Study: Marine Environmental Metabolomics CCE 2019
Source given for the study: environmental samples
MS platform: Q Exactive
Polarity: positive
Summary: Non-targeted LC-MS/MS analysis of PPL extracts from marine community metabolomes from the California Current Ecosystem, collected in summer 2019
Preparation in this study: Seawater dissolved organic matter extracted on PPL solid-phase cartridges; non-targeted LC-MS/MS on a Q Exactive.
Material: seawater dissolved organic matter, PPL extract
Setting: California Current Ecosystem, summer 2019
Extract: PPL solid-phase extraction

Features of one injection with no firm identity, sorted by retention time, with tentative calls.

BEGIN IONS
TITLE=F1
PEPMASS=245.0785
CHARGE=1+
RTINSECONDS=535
203.1065 100
157.1013 65
227.1431 63
185.0961 55
245.0789 55 precursor
185.1323 51
161.0963 48 C11H13O+ (loss of CHNaO3)
171.1171 42
227.1075 40
199.1490 40
END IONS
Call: Ion formula probably C12H14NaO4+.

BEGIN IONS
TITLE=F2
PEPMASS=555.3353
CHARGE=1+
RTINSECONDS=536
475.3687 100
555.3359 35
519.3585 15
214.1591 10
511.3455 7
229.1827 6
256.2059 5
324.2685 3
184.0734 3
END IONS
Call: Candidate ion formulas, none certain: C33H48ClN2O3+ (score 0.10, explains 93%). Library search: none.

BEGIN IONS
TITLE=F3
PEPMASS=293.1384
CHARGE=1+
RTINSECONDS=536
197.0811 100 C10H13O4+ (loss of C6H8O)
95.0861 68 C7H11+ (loss of C9H10O5)
275.2014 55
147.0806 50 C10H11O+ (loss of C6H10O4)
275.1647 50
113.0965 49 C7H13O+ (loss of C9H8O4)
111.0445 48 C6H7O2+ (loss of C10H14O3)
247.1692 41
119.0859 38 C9H11+ (loss of C7H10O5)
95.0498 38 C6H7O+ (loss of C10H14O4)
END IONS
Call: Ion formula probably C16H21O5+.

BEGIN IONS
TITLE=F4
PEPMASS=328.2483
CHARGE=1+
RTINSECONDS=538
158.1178 100 C8H16NO2+ (loss of C10H18O2)
176.1284 42 C8H18NO3+ (loss of C10H16O)
328.2491 31 precursor
155.1068 29 C9H15O2+ (loss of C9H19NO2)
140.1071 27 C8H14NO+ (loss of C10H20O3)
95.0860 13 C7H11+
293.0947 12
310.2376 12 C18H32NO3+ (loss of H2O)
81.0705 10 C6H9+
97.0655 9 C6H9O+
END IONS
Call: [M+H]+ of C18H33NO4; probably CC(C)CC1NC(=O)CCCCCCCC(C)OC(=O)CC1O or a near isomer.

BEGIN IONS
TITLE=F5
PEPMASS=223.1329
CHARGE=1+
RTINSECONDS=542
223.1328 100 precursor
149.0234 77
121.1015 20 C9H13+ (loss of C4H6O3)
177.0547 15
83.0861 11 C6H11+ (loss of C7H8O3)
121.0651 11 C8H9O+ (loss of C5H10O2)
177.1275 11 C12H17O+ (loss of CH2O2)
159.1169 9 C12H15+ (loss of CH2O2 + H2O)
135.1169 9 C10H15+ (loss of C3H4O3)
107.0860 8 C8H11+ (loss of C5H8O3)
END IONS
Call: Likely formula C13H18O3 ([M+H]+, ion C13H19O3+).

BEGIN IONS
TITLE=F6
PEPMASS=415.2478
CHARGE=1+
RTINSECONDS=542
397.2393 100 C25H33O4+ (loss of H2O)
171.1167 67 C13H15+
199.1117 58 C14H15O+
119.0858 56 C9H11+
145.1013 49
151.0754 47 C9H11O2+
133.1012 45
159.0805 43 C11H11O+
131.0857 39 C10H11+
107.0858 38 C8H11+
END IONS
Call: Likely formula C25H34O5 ([M+H]+, ion C25H35O5+).

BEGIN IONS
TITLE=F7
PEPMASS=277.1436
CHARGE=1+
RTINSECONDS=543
231.1380 100 C15H19O2+ (loss of CH2O2)
259.1328 74 C16H19O3+ (loss of H2O)
235.1692 51
277.1442 45 precursor
241.1222 38 C16H17O2+ (loss of 2 H2O)
189.0910 31 C12H13O2+ (loss of C4H8O2)
171.1383 30
217.1223 29 C14H17O2+ (loss of C2H4O2)
165.0911 27 C10H13O2+ (loss of C6H8O2)
203.1067 26 C13H15O2+ (loss of C3H6O2)
END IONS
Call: Likely formula C16H20O4 ([M+H]+, ion C16H21O4+).
Structure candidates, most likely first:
  CC1=C(C)C(=O)C(CCC2(C)CCC(=O)O2)=C(C)C1=O as [M+H]+ 0.21
  CC(=CCC1=C(C)C(=O)C(C)=C(C)C1=O)CCC(=O)O as [M+H]+ 0.16
  Tocopheronic acid, CC1=C(C)C(=O)C(CCC(C)(O)CCC(=O)O)=C(C)C1=O as [M+H-H2O]+ 0.07
  other 0.56

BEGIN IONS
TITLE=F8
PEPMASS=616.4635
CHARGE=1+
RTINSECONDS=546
117.0914 100 C6H13O2+
175.1330 39 C9H19O3+
233.1744 19
115.0757 13 C6H11O2+
93.0704 8 C7H9+
97.0651 7 C6H9O+
95.0496 6 C6H7O+
105.0703 6 C8H9+
81.0704 6 C6H9+
121.1017 6 C9H13+
END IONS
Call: [M+NH4]+ of C30H62O11; probably PPG (10), CC(O)COC(C)COC(C)COC(C)COC(C)COC(C)COC(C)COC(C)COC(C)COC(C)CO or a near isomer.
Structure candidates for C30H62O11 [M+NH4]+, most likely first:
  PPG (10), CC(O)COC(C)COC(C)COC(C)COC(C)COC(C)COC(C)COC(C)COC(C)COC(C)CO 0.21
  other 0.79

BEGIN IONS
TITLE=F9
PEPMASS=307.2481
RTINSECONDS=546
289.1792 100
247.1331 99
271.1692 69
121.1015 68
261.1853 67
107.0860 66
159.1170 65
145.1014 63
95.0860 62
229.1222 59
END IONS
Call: Likely formula C16H34O5 ([M+H]+, ion C16H35O5+).

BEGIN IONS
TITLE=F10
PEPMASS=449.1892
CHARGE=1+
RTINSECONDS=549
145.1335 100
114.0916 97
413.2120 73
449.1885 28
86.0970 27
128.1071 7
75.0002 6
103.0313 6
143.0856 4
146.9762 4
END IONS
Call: Low-mass fragments fit 128.1071 C7H14NO+, 114.0916 C6H12NO+, 86.0970 C5H12N+. Commonly read as 86.0970 (leucine or isoleucine immonium), though other structures fit. Formula: undetermined. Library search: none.

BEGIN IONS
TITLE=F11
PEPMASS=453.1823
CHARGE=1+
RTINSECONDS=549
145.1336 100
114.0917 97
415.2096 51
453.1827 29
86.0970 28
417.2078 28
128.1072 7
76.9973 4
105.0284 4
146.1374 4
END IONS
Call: Neutral losses: HCl to 417.2078. Low-mass fragments fit 145.1336 C7H17N2O+, 128.1072 C7H14NO+, 114.0917 C6H12NO+, 86.0970 C5H12N+. Commonly read as 86.0970 (leucine or isoleucine immonium), though other structures fit. Formula: undetermined. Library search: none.

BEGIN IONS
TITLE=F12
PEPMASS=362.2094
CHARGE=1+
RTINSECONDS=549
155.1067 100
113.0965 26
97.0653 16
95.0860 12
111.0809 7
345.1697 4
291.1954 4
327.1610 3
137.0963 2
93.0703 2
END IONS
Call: Low-mass fragments fit 155.1067 C9H15O2+, 113.0965 C7H13O+, 111.0809 C7H11O+, 97.0653 C6H9O+, 95.0860 C7H11+. Candidate ion formulas, none certain: C17H33NO5P+ (score 0.47, explains 86%). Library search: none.

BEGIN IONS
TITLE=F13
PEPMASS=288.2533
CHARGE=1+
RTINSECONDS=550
88.0763 100 C4H10NO+
227.2009 56 C14H27O2+ (loss of C2H7NO)
149.0599 45
106.0868 42 C4H12NO2+ (loss of C12H22O)
150.0632 38
288.2544 24 precursor
83.0496 20 C5H7O+
270.1544 18
242.1616 17
228.1441 14
END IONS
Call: [M+H]+ of C16H33NO3; a weak lead is Lauryl diethanolamide, CCCCCCCCCCCC(=O)N(CCO)CCO or something close to it. Class: Fatty Acyls.
Structure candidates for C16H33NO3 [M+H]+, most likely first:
  Lauryl diethanolamide, CCCCCCCCCCCC(=O)N(CCO)CCO 0.31
  other 0.69

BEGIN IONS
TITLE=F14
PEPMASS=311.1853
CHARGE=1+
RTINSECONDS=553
209.1170 100 C12H17O3+ (loss of C5H10O2)
237.1118 73
255.1223 13
153.0545 9 C8H9O3+ (loss of C9H18O2)
293.1743 5
191.1064 5 C12H15O2+ (loss of C5H12O3)
111.0442 5 C6H7O2+
181.0493 4 C9H9O4+ (loss of C8H18O)
311.1849 4 precursor
181.1221 3
END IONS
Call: Ion formula probably C17H27O5+.

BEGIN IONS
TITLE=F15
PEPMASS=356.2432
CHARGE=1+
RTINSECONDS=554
237.1121 100
209.1173 74 C12H17O3+ (loss of C7H17NO2)
192.1151 58 C12H16O2+•
311.1859 49 C17H27O5+ (loss of C2H7N)
255.1229 33 C13H19O5+ (loss of C6H15N)
293.1755 29 C17H25O4+ (loss of C2H9NO)
229.1373 21
107.0860 18 C8H11+
109.0651 18 C7H9O+
339.1355 16
END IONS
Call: Ion formula probably C19H34NO5+. This scan alone may not settle the call.

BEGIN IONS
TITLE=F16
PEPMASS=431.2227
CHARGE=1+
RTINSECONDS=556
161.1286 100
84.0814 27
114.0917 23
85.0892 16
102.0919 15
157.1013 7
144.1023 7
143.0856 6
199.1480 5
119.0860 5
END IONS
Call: Low-mass fragments fit 161.1286 C7H17N2O2+, 157.1013 C12H13+, 144.1023 C7H14NO2+, 143.0856 C11H11+, 114.0917 C6H12NO+, 102.0919 C5H12NO+, 84.0814 C5H10N+. Commonly read as 84.0814 (lysine or pipecolate immonium), though other structures fit. Formula: undetermined. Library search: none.

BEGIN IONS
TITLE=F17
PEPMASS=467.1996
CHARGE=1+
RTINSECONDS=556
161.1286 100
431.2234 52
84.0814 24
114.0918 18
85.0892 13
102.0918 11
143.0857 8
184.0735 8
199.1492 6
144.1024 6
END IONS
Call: Neutral losses: HCl to 431.2234. Low-mass fragments fit 161.1286 C7H17N2O2+, 144.1024 C7H14NO2+, 143.0857 C11H11+, 114.0918 C6H12NO+, 102.0918 C5H12NO+, 84.0814 C5H10N+. Commonly read as 84.0814 (lysine or pipecolate immonium), though other structures fit. Formula: undetermined. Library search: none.

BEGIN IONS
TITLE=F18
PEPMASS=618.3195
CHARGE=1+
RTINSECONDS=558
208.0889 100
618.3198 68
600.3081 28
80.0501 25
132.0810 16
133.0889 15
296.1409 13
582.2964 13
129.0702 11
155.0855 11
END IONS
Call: Low-mass fragments fit 155.0855 C12H11+, 132.0810 C9H10N+, 129.0702 C10H9+, 80.0501 C5H6N+. Formula: undetermined. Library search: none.

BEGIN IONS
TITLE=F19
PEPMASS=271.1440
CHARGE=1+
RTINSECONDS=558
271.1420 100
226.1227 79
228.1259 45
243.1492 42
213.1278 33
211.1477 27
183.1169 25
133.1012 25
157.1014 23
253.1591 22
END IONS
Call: Neutral losses: CO to 243.1492, CH3NO to 226.1227. Candidate ion formulas, none certain: C16H19N2O2+ (score 0.83, explains 68%). Top candidate: [M+H]+ of C16H18N2O2. If C16H19N2O2+: peaks explained: 243.1492 C15H19N2O+, 226.1227 C15H16NO+, 213.1278 C15H17O+, 183.1169 C14H15+, 157.1014 C12H13+. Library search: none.

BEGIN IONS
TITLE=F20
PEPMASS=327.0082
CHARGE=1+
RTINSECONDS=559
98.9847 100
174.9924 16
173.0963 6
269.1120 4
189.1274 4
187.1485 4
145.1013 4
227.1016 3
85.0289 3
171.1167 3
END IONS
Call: Composition C9H19Cl3O4P+; not identified further. This scan alone may not settle the call.

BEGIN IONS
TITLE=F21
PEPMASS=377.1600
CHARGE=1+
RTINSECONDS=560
345.1331 100
119.0859 45 C9H11+
229.0859 32 C14H13O3+ (loss of C6H12O4)
147.0806 28 C10H11O+
143.0857 24 C11H11+
285.1490 23 C18H21O3+ (loss of C2H4O4)
299.1279 23 C18H19O4+ (loss of C2H6O3)
225.0912 21 C15H13O2+ (loss of C5H12O5)
239.1070 20 C16H15O2+ (loss of C4H10O5)
121.1014 20 C9H13+
END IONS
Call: Likely formula C20H24O7 ([M+H]+, ion C20H25O7+).

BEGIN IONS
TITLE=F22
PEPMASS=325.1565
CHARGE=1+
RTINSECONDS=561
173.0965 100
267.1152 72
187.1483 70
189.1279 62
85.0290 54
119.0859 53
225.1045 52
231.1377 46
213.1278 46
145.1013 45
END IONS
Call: Low-mass fragments fit 119.0859 C9H11+, 85.0290 C4H5O2+. Candidate ion formulas, none certain: C18H26ClO3+ (score 0.15, explains 95%). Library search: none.

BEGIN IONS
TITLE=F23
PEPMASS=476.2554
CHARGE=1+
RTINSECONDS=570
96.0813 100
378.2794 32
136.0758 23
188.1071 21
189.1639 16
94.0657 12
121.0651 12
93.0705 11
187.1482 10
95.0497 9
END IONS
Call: Neutral losses: H3PO4 to 378.2794. Low-mass fragments fit 136.0758 C8H10NO+, 121.0651 C8H9O+, 96.0813 C6H10N+, 95.0497 C6H7O+, 94.0657 C6H8N+, 93.0705 C7H9+. Commonly read as 136.0758 (tyrosine immonium), though other structures fit. Candidate ion formulas, none certain: C26H39NO5P+ (score 0.16, explains 100%). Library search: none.

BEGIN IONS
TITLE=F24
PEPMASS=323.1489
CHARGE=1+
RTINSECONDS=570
291.1229 100 C16H19O5+ (loss of CH4O)
231.1017 80 C14H15O3+ (loss of C3H8O3)
259.0965 55 C15H15O4+ (loss of C2H8O2)
217.0861 54 C13H13O3+ (loss of C4H10O3)
263.1273 35
199.0754 34
211.0601 24 C10H11O5+ (loss of C7H12O)
189.0912 21 C12H13O2+ (loss of C5H10O4)
227.0704 21 C14H11O3+ (loss of C3H12O3)
203.1069 20 C13H15O2+ (loss of C4H8O4)
END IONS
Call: [M+H]+ of C17H22O6; a weak lead is COC(=O)CCC(C)=CCC1=C(C)C(=O)C(OC)=C(OC)C1=O or something close to it.
Structure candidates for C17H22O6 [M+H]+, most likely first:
  COC(=O)CCC(C)=CCC1=C(C)C(=O)C(OC)=C(OC)C1=O 0.35
  COC(=O)C1CCC(C2=C(C)C(=O)C(OC)=C(OC)C2=O)CC1 0.03
  other 0.62

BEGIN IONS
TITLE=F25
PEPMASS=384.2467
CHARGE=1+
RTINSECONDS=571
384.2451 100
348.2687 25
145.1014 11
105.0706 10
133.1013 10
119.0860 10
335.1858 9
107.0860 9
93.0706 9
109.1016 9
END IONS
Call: Low-mass fragments fit 119.0860 C9H11+, 109.1016 C8H13+, 107.0860 C8H11+, 105.0706 C8H9+, 93.0706 C7H9+. Formula: undetermined. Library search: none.

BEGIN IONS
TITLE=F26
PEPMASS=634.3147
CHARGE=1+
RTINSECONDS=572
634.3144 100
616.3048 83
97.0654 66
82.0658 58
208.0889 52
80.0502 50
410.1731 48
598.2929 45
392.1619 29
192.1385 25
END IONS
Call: Neutral losses: H2O to 616.3048. Candidate ion formulas, none certain: C33H49NO9P+ (score 0.67, explains 97%). Top candidate: [M+H]+ of C33H48NO9P. If C33H49NO9P+: fragment formulas: 616.3048 C33H47NO8P+, 598.2929 C33H45NO7P+, 410.1731 C20H29NO6P+, 192.1385 C12H18NO+, 97.0654 C6H9O+, 82.0658 C5H8N+, 80.0502 C5H6N+. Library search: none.

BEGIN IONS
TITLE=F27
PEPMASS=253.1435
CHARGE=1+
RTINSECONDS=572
179.1067 100 C11H15O2+ (loss of C3H6O2)
165.0547 30 C9H9O3+ (loss of C5H12O)
137.0598 26 C8H9O2+ (loss of C6H12O2)
221.1173 19 C13H17O3+ (loss of CH4O)
253.1429 8 precursor
95.0497 6 C6H7O+ (loss of C8H14O3)
123.0443 5 C7H7O2+ (loss of C7H14O2)
193.1224 3
141.0910 3
197.0811 3
END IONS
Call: Likely formula C14H20O4 ([M+H]+, ion C14H21O4+).

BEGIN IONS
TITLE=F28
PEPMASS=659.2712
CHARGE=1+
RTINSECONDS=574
659.2708 100 precursor
572.2632 39
599.2515 18 C33H35N4O7+ (loss of C2H4O2)
504.2136 16 C28H30N3O6+ (loss of C7H9NO3)
641.2600 11
485.2177 11 C27H33O8+ (loss of C8H6N4O)
527.2669 10
615.2808 10
555.2603 9
499.2339 9
END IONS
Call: Ion formula probably C35H39N4O9+.

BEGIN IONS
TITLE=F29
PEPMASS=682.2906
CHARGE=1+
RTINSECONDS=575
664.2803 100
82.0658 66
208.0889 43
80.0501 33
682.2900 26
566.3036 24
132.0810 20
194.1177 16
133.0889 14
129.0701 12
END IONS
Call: Low-mass fragments fit 132.0810 C9H10N+, 129.0701 C10H9+, 82.0658 C5H8N+, 80.0501 C5H6N+. Formula: undetermined. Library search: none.

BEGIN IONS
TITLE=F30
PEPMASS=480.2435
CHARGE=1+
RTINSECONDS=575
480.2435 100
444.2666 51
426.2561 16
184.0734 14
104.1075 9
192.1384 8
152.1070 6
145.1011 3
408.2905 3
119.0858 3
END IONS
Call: Low-mass fragments fit 119.0858 C9H11+, 104.1075 C5H14NO+. Commonly read as 104.1075 (choline), though other structures fit. Formula: undetermined. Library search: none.
